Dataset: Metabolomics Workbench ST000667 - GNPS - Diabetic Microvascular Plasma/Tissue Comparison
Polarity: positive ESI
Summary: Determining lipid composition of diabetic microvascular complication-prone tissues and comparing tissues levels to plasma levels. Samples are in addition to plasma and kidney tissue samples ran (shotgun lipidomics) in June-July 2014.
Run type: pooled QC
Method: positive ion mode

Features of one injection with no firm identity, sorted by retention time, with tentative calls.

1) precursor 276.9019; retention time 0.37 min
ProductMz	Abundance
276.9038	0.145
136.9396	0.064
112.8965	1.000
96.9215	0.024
Reads as salt cluster ion (C4H6O4ClNa2K2+). (p = 0.95)

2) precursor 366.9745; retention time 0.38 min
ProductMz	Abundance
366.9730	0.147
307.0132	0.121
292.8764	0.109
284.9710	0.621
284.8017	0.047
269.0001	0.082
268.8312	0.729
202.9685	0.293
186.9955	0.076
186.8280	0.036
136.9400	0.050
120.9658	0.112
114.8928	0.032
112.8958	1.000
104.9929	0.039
Likely inorganic or metal-containing ion. (p = 0.80)

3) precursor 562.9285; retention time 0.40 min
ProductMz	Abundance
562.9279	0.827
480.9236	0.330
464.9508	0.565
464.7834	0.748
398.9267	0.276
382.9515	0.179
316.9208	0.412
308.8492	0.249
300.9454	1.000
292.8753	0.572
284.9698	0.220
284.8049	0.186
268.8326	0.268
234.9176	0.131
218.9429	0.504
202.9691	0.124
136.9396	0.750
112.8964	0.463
Likely inorganic or metal-containing ion. (p = 0.80)

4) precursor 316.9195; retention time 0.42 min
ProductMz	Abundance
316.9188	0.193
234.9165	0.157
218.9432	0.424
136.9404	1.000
Reads as salt cluster ion (C4H9O8PNaK2+). (p = 0.97)

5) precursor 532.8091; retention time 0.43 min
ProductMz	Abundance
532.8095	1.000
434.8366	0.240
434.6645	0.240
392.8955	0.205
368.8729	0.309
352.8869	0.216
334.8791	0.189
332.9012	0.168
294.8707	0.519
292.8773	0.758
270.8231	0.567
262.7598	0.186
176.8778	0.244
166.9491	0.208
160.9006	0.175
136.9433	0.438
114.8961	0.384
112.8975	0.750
Likely inorganic or metal-containing ion. (p = 0.80)

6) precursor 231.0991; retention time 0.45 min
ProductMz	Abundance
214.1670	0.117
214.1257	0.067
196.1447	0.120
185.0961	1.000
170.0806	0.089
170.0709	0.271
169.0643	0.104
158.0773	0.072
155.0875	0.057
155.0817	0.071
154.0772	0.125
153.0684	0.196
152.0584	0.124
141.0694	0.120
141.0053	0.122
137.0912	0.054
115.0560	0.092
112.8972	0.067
Tentative composition C14H15O3+. This spectrum alone may not be enough to confirm it. (p = 0.66).
Fragment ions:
141.0694 = C11H9+ loss of C3H6O3
169.0643 = C12H9O+ loss of C2H6O2
185.0961 = C13H13O+ loss of CH2O2

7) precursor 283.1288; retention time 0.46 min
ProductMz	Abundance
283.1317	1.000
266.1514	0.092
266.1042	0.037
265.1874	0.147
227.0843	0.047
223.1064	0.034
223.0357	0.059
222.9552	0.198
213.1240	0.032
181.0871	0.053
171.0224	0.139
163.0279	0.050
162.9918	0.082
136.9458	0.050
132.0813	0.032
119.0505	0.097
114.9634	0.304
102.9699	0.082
Losses from the precursor: NH3 to 266.1042. By mass alone: 132.0813 C9H10N+. No confident formula. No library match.

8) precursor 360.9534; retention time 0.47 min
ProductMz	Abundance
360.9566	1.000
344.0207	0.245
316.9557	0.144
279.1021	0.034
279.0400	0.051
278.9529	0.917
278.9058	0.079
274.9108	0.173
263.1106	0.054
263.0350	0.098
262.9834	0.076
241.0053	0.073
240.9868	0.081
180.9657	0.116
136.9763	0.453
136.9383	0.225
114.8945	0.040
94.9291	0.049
Likely inorganic or metal-containing ion. (p = 0.80)

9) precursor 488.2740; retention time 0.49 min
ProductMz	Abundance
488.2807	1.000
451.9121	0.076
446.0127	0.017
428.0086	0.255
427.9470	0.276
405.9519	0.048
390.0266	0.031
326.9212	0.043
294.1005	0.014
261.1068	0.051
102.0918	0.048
Composition C26H43KNO5+; not identified further. This ion alone may not settle the call.

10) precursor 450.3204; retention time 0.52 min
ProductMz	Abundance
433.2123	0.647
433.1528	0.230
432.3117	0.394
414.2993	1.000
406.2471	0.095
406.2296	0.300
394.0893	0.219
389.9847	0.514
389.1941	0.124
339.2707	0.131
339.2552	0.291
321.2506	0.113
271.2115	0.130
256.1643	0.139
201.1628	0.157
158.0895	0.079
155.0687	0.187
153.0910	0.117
C26H44NO5+; most likely C26H43NO5 as [M+H]+. No structure assigned.

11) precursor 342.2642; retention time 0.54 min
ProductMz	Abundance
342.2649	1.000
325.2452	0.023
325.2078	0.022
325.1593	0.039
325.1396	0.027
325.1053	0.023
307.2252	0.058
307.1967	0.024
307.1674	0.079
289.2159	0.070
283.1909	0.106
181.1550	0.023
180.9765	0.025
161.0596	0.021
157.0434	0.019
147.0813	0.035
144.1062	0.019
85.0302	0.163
Losses from the precursor: C3H9N to 283.1909. No confident formula. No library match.

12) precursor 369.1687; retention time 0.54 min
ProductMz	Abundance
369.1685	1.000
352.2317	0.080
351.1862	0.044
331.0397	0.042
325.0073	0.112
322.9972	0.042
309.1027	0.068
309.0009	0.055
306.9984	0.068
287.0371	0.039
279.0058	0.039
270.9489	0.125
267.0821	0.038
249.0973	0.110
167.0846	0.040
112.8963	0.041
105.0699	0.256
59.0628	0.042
By mass alone: 105.0699 C8H9+. No confident formula. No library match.

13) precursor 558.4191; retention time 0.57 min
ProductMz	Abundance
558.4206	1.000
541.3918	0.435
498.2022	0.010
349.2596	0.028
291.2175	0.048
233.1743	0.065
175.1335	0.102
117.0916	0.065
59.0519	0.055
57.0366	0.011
Tentatively PPG (9), CC(O)COC(C)COC(C)COC(C)COC(C)COC(C)COC(C)COC(C)COC(C)CO (C27H56O10, [M+NH4]+). (p = 0.67).
Fragment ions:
117.0916 = C6H13O2+
175.1335 = C9H19O3+
233.1743 = C12H25O4+
291.2175 = C15H31O5+
541.3918 = C27H57O10+ loss of NH3
558.4206 = C27H60NO10+ precursor
Ranked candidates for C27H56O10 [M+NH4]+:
PPG (9), CC(O)COC(C)COC(C)COC(C)COC(C)COC(C)COC(C)COC(C)COC(C)CO, p=0.67
none of these, p=0.33

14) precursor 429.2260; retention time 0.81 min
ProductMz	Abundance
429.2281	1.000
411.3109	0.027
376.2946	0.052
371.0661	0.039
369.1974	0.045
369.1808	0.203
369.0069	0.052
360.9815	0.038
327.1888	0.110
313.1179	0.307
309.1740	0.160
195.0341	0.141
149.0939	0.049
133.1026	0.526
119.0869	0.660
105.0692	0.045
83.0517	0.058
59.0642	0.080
By mass alone: 133.1026 C10H13+, 119.0869 C9H11+. No confident formula. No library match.

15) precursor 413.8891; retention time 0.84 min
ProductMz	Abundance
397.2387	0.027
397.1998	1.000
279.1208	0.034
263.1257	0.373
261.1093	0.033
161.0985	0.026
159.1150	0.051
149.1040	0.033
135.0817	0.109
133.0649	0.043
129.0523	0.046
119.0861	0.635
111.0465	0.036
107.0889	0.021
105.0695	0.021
By mass alone: 135.0817 C9H11O+, 119.0861 C9H11+. No confident formula. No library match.

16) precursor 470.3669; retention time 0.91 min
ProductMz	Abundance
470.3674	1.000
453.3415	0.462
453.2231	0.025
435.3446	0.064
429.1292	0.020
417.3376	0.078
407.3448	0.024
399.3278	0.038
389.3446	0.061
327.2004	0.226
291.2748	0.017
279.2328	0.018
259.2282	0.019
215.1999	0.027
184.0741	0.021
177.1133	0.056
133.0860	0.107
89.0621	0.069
C23H52NO8+; most likely C23H48O8 as [M+NH4]+. No structure assigned. A better scan would help confirm this. (p = 0.90).
Fragment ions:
133.0860 = C6H13O3+
177.1133 = C8H17O4+
215.1999 = C13H27O2+
327.2004 = C14H31O8+ loss of C9H21N
453.3415 = C23H49O8+ loss of NH3
470.3674 = C23H52NO8+ precursor
Ranked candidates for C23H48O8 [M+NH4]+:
CCCCCCCCCOCCOCCOCCOCCOCCOCCOCCO, p=0.43
none of these, p=0.57

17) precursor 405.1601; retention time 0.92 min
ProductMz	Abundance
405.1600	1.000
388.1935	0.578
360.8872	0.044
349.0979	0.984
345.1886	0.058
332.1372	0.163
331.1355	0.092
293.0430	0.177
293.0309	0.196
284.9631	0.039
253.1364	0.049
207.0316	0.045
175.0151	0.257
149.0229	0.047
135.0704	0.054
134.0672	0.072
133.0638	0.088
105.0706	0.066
Losses from the precursor: C4H8 to 349.0979. By mass alone: 105.0706 C8H9+. No confident formula. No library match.

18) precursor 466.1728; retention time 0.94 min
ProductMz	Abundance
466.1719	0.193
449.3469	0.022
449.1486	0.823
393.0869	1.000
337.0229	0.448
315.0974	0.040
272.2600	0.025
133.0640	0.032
Losses from the precursor: NH3 to 449.1486. Tentative formulas, best first: C26H25N3NaO4+, score 0.16. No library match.

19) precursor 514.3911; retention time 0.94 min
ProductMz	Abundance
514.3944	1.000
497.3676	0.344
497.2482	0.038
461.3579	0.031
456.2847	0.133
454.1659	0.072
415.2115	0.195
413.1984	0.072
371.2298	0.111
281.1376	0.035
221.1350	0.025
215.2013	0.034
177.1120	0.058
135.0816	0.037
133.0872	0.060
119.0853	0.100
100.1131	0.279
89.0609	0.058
Tentative composition C25H56NO9+. (p = 0.81).
Fragment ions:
89.0609 = C4H9O2+
119.0853 = C9H11+
133.0872 = C6H13O3+
135.0816 = C9H11O+
177.1120 = C8H17O4+
215.2013 = C13H27O2+
371.2298 = C16H35O9+ loss of C9H21N
497.3676 = C25H53O9+ loss of NH3
514.3944 = C25H56NO9+ precursor

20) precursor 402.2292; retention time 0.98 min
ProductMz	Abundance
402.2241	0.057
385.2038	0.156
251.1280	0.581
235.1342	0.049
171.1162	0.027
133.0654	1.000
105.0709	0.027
Tentative composition C23H32NO5+. (p = 0.67).
Fragment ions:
133.0654 = C9H9O+
235.1342 = C14H19O3+ loss of C9H13NO2
251.1280 = C14H19O4+ loss of C9H13NO
385.2038 = C23H29O5+ loss of NH3
402.2241 = C23H32NO5+ precursor

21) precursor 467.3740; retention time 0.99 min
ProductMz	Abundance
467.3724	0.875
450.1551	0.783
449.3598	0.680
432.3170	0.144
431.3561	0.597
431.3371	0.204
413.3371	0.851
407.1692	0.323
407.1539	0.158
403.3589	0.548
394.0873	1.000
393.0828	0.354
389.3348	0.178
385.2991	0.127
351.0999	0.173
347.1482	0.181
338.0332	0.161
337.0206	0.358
Tentative composition C28H51O5+. A better scan would help confirm this.

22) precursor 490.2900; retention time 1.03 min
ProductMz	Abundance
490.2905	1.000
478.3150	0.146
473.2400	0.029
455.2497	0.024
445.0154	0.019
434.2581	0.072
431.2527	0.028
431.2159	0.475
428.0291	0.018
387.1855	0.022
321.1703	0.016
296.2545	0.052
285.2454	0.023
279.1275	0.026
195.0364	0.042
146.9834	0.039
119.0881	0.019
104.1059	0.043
A weak lead: LPC 14:0, C22H46NO7P, [M+Na]+. (p = 0.61).
Fragment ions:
104.1059 = C5H14NO+
296.2545 = C16H35NNaO2+ loss of C6H11O5P
431.2159 = C19H37NaO7P+ loss of C3H9N
431.2527 = C20H41NaO6P+ loss of C2H5NO
490.2905 = C22H46NNaO7P+ precursor

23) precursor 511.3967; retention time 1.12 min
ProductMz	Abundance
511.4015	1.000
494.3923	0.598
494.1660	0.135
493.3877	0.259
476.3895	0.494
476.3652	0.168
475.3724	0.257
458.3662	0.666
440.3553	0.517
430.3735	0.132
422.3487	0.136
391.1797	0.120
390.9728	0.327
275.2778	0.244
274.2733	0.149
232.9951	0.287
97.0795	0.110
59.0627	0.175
Losses from the precursor: H2O to 493.3877, H2O + NH3 to 476.3652. No confident formula. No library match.

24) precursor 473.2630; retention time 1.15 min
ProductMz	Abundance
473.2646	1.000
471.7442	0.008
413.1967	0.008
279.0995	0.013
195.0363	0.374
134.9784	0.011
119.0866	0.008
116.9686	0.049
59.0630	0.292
Composition C22H43NaO7P+; not identified further. This ion alone may not settle the call.

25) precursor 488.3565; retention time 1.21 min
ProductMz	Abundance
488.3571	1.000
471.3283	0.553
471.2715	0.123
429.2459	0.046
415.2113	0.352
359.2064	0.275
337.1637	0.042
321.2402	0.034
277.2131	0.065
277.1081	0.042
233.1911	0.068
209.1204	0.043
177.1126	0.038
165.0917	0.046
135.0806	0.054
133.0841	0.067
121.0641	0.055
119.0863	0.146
Composition C26H50NO7+; not identified further. A better scan would help confirm this.
